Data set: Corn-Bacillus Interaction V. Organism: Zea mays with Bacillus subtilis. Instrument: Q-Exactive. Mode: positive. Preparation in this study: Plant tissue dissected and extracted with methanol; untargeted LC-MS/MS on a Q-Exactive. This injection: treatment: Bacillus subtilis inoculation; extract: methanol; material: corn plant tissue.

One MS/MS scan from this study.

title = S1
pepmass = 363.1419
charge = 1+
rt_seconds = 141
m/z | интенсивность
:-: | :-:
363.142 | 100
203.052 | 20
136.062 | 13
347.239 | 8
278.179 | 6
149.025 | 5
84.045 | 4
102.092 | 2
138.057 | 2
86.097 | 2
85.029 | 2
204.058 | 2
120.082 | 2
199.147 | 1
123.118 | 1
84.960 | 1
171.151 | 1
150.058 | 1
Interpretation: C17H24NaO7+; most likely C17H24O7 as [M+Na]+. No structure assigned.
